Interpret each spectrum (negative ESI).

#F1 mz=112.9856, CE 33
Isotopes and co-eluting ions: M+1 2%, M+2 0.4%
(57.0347 : 2.7)
(68.9957 : 100.0) = CF3- (loss of CO2)
(85.0294 : 10.0)
(112.9859 : 34.5) = precursor
Call: Tentatively Trifluoroacetic acid, O=C(O)C(F)(F)F or a related isomer (C2HF3O2, [M-H]-). Eluted at 150 s.
Candidates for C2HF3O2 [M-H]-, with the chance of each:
Trifluoroacetic acid, O=C(O)C(F)(F)F: 49%
none of these: 51%

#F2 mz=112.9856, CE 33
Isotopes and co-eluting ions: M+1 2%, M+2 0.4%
(57.0347 : 1.9)
(68.9958 : 100.0) = CF3- (loss of CO2)
(69.0345 : 1.2)
(85.0297 : 6.9)
(112.9857 : 35.3) = precursor
Call: Tentatively Trifluoroacetic acid, O=C(O)C(F)(F)F or a related isomer (C2HF3O2, [M-H]-). Eluted at 144 s.
Candidates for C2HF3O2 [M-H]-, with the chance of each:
Trifluoroacetic acid, O=C(O)C(F)(F)F: 49%
none of these: 51%

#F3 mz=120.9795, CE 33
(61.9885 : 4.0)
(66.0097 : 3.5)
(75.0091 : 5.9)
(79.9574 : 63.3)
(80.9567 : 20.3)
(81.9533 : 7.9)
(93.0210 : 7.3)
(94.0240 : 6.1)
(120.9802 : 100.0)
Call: Likely formula C2H3NO3S ([M-H]-, ion C2H2NO3S-). What was isolated is the M+1 isotope of that ion. The spectrum may be mixed. Eluted at 152 s.

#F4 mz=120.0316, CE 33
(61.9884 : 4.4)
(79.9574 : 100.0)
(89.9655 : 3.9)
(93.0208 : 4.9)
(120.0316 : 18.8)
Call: Best ion formula, uncertain: C4H2N5-. The spectrum may be mixed. Eluted at 151 s.

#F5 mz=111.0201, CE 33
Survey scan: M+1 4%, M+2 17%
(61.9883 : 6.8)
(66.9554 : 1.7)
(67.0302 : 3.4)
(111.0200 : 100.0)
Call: Best ion formula, uncertain: C4H3N2O2-. Eluted at 145 s.

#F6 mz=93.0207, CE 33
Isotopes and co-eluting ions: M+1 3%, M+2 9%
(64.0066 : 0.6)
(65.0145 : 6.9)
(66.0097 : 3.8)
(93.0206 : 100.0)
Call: Likely formula C3H2N4 ([M-H]-, ion C3HN4-). Eluted at 149 s.

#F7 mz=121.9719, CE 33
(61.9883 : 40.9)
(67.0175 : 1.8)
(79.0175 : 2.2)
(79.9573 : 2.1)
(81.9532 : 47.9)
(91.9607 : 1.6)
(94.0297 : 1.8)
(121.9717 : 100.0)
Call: Likely inorganic or metal-containing ion. Eluted at 148 s.

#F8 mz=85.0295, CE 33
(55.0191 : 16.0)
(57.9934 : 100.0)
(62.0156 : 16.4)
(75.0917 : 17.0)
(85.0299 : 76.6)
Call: The ion is C4H5O2-. This scan alone may not settle the call. The spectrum may be mixed. Eluted at 152 s.

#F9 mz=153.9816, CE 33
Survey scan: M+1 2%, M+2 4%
(79.9574 : 4.6)
(80.9652 : 100.0) = HO3S- (loss of C2H3NO2)
(88.0005 : 1.3)
(93.9724 : 1.1)
(109.9243 : 1.1)
(139.0405 : 1.2)
(153.9815 : 39.8) = precursor
Call: Tentatively 2-nitroethanesulfonic acid, O=[N+]([O-])CCS(=O)(=O)O or a related isomer (C2H5NO5S, [M-H]-). Eluted at 148 s.
Candidates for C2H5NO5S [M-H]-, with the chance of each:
2-nitroethanesulfonic acid, O=[N+]([O-])CCS(=O)(=O)O: 46%
none of these: 54%

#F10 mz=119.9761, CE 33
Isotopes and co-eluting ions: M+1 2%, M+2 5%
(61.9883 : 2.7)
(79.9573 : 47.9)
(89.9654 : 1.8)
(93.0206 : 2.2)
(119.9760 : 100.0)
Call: [M-H]- of C2H3NO3S; best candidate, uncertain: cyanomethanesulfonic acid, N#CCS(=O)(=O)O. Eluted at 151 s.
Candidates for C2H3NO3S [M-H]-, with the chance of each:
cyanomethanesulfonic acid, N#CCS(=O)(=O)O: 54%
1H-azirine-2-sulfonic acid, O=S(=O)(O)C1=CN1: 4%
N-(oxomethylidene)methanesulfonamide, CS(=O)(=O)N=C=O: 3%
methyl azanylidynemethanesulfonate, COS(=O)(=O)C#N: 3%
none of these: 36%

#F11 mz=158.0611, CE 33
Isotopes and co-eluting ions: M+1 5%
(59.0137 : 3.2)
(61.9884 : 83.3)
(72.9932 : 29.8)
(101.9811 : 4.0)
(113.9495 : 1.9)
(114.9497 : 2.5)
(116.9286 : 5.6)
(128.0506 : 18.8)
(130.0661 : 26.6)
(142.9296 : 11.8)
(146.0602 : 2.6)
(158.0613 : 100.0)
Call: The ion is C10H8NO-. Eluted at 144 s.

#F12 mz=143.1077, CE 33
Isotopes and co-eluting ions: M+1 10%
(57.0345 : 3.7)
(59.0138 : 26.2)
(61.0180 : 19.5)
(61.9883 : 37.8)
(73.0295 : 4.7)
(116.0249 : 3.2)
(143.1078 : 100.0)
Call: The ion is C8H15O2-. Eluted at 149 s.

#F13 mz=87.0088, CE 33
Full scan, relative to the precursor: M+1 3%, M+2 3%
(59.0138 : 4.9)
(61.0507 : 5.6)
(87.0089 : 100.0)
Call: Best ion formula, uncertain: C3H3O3-. This ion alone may not settle the call. Eluted at 144 s.

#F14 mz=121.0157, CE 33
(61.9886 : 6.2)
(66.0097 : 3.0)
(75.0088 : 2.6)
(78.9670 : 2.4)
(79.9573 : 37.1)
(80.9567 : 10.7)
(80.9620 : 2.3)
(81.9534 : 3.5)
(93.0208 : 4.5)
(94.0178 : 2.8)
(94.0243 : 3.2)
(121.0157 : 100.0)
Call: Likely inorganic or metal-containing ion. This scan alone may not settle the call. The spectrum may be mixed. Eluted at 147 s.

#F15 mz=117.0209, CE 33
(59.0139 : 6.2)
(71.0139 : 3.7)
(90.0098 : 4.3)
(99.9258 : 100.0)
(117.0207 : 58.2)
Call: Likely inorganic or metal-containing ion. The spectrum may be mixed. Eluted at 143 s.

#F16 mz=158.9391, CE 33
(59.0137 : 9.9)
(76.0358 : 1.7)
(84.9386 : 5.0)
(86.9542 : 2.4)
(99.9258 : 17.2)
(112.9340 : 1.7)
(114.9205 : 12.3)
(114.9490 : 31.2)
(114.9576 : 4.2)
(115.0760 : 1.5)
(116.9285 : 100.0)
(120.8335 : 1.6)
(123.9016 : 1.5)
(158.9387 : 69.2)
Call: Likely inorganic or metal-containing ion. Eluted at 146 s.

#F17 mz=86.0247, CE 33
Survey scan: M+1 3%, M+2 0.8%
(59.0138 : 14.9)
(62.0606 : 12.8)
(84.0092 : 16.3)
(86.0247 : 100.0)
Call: Likely formula C3H5NO2 ([M-H]-, ion C3H4NO2-). Eluted at 148 s.

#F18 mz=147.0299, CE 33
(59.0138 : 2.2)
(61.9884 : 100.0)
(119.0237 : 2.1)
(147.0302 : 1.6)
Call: Best ion formula, uncertain: C5H7O5-. Much of the strong signal is not assigned to this ion. The spectrum may be mixed. Eluted at 146 s.

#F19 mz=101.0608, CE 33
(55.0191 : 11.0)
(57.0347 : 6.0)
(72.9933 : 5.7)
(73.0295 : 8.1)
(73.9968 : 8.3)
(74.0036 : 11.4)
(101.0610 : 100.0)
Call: Likely formula C5H10O2 ([M-H]-, ion C5H9O2-). The spectrum may be mixed. Eluted at 143 s.

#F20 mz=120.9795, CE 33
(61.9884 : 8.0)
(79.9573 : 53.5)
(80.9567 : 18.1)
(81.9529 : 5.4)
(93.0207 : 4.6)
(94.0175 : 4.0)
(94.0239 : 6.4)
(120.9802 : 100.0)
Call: The ion is C2H2NO3S-. What was isolated is the M+1 isotope of that ion. The spectrum may be mixed. Eluted at 145 s.

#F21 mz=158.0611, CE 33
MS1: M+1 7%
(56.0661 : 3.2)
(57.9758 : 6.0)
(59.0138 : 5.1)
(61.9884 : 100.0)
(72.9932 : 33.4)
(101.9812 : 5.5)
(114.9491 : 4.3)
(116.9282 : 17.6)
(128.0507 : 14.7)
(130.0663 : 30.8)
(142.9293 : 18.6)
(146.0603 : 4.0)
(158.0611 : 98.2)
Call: The ion is C10H8NO-. Much of the strong signal is not assigned to this ion. Eluted at 149 s.

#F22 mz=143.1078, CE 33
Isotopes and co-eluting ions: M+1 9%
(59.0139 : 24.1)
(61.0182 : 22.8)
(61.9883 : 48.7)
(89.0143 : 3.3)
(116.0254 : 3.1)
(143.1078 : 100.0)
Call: The ion is C8H15O2-. Eluted at 143 s.

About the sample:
Mass spectrometer: Thermo Orbitrap Exploris 120
Study design: Tests whether loss of TIGAR in intestinal epithelium changes glycolysis and pentose phosphate pathway metabolites in mouse colon. Colon tissue from floxed control and epithelium-specific TIGAR knockout mice was compared with and without DSS-induced colitis, 3 mice per group.
Run type: pooled QC
Sample metadata: material: Colon; chromatography: HILIC; ACQUITY UPLC BEH Amide (150 x 2.1 mm, 1.7 μm)
Dataset: The colon tissues from TIGARf/f mice,DSS-induced TIGARf/f mice,TIGARf/fVil1-Cre mice and DSS-induced TIGARf/fVil1-Cre mice
